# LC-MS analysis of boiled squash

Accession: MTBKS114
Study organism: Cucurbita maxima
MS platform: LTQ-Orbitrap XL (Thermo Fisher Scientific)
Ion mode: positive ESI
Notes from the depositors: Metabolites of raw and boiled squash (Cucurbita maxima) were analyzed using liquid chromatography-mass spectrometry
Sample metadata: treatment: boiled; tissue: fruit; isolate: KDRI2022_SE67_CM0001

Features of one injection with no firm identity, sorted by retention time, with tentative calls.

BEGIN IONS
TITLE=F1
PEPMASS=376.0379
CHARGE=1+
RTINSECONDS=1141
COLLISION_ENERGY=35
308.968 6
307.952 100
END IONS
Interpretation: Likely inorganic or metal-containing ion. This scan alone may not settle the call. Estimated probability 0.78.

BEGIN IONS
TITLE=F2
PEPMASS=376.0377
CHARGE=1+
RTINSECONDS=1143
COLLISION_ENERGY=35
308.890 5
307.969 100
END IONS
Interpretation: Likely inorganic or metal-containing ion. This scan alone may not settle the call. Estimated probability 0.78.

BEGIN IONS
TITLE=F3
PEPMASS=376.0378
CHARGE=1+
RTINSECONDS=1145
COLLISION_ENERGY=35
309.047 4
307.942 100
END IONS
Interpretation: Likely inorganic or metal-containing ion. This scan alone may not settle the call. Estimated probability 0.78.

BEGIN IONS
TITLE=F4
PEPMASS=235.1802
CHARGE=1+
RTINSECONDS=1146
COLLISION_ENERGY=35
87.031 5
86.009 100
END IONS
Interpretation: Best ion formula, uncertain: C14H23N2O+. Some main peaks are unassigned, so the spectrum may be mixed.

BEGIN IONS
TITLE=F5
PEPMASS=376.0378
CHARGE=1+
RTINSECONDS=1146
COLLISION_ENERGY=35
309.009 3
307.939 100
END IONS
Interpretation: Likely inorganic or metal-containing ion. This scan alone may not settle the call. Estimated probability 0.78.

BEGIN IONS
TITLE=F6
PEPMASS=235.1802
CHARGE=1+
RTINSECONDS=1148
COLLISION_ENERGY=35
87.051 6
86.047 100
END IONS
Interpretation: Best ion formula, uncertain: C14H23N2O+. Estimated probability 0.68.

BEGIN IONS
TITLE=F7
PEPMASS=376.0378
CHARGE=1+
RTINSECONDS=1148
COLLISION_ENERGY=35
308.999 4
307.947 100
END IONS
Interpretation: Likely inorganic or metal-containing ion. This scan alone may not settle the call. Estimated probability 0.78.

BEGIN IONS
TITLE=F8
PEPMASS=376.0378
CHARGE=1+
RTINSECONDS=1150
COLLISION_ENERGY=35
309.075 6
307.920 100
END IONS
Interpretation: Likely inorganic or metal-containing ion. This scan alone may not settle the call. Estimated probability 0.78.

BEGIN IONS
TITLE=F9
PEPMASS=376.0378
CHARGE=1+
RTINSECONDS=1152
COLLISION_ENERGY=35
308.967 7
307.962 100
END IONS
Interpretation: Likely inorganic or metal-containing ion. This scan alone may not settle the call. Estimated probability 0.78.

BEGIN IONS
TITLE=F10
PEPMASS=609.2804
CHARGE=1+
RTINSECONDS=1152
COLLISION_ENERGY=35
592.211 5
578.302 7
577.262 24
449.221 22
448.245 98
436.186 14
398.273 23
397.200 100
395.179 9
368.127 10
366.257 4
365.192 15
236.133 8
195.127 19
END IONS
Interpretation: Best ion formula, uncertain: C33H41N2O9+. This scan alone may not settle the call. Estimated probability 0.87.
Chance of each structure for C33H40N2O9 [M+H]+: Reserpine, COC(=O)C1C2CC3c4[nH]c5cc(OC)ccc5c4CCN3CC2CC(OC(=O)c2cc(OC)c(OC)c(OC)c2)C1OC, p=0.26; Methoserpidine, COC(=O)C1C2CC3c4[nH]c5ccc(OC)cc5c4CCN3CC2CC(OC(=O)c2cc(OC)c(OC)c(OC)c2)C1OC, p=0.15; not listed, p=0.59
Peaks: 395.179 C19H27N2O7+

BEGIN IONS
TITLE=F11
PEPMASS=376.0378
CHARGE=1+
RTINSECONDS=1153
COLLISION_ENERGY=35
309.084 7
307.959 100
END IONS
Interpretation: Likely inorganic or metal-containing ion. This scan alone may not settle the call. Estimated probability 0.78.

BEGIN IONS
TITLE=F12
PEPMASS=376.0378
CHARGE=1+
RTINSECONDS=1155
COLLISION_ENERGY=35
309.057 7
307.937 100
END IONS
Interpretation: Likely inorganic or metal-containing ion. This scan alone may not settle the call. Estimated probability 0.78.

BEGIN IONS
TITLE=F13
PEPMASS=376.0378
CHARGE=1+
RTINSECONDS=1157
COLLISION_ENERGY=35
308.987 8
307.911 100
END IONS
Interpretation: Likely inorganic or metal-containing ion. This scan alone may not settle the call. Estimated probability 0.78.

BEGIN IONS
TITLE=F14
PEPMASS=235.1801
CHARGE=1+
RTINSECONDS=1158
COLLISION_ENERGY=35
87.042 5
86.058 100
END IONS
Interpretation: Best ion formula, uncertain: C14H23N2O+. Some main peaks are unassigned, so the spectrum may be mixed.

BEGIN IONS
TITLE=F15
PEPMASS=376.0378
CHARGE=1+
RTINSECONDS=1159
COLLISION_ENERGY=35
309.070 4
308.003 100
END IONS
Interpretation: Likely inorganic or metal-containing ion. This scan alone may not settle the call. Estimated probability 0.78.
